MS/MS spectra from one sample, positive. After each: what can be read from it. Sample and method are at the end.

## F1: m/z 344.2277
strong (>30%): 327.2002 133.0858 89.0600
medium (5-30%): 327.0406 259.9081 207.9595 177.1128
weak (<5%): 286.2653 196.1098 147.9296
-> [M+NH4]+ of C14H30O8; best candidate, uncertain: heptaethylene glycol, OCCOCCOCCOCCOCCOCCOCCO. A better scan would help confirm this. tR 0.6 min.
Possible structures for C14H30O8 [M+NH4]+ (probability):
- heptaethylene glycol, OCCOCCOCCOCCOCCOCCOCCO (0.61)
- none of these (0.39)
Peaks:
- m/z 177.1128 C8H17O4+
- m/z 133.0858 C6H13O3+
- m/z 89.0600 C4H9O2+

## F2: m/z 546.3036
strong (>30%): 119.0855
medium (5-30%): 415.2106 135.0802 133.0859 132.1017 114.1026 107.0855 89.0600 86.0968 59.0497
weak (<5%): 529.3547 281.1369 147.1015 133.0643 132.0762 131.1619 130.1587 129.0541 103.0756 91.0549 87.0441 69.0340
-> Fragments with one fitting formula: 133.0859 C6H13O3+, 119.0855 C9H11+, 114.1026 C5H12N3+, 107.0855 C8H11+, 89.0600 C4H9O2+, 86.0968 C5H12N+, 59.0497 C3H7O+. Possible markers: 89.0600 (polyethylene glycol unit). Formula: undetermined. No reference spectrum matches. tR 0.8 min.

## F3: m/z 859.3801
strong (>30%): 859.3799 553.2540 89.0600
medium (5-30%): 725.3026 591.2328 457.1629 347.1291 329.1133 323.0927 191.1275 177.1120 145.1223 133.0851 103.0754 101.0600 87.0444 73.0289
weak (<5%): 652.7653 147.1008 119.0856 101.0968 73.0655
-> Fragments with one fitting formula: 145.1223 C8H17O2+, 119.0856 C9H11+, 103.0754 C5H11O2+, 101.0968 C6H13O+, 101.0600 C5H9O2+, 89.0600 C4H9O2+, 87.0444 C4H7O2+, 73.0655 C4H9O+, 73.0289 C3H5O2+. Possible markers: 89.0600 (polyethylene glycol unit). Formula: undetermined. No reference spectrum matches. tR 0.8 min.

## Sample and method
Sample origin: Homo sapiens
Acquired on: Q-Exactive HF
Time: before training
Treatment: before mindfulness training (control)
Study: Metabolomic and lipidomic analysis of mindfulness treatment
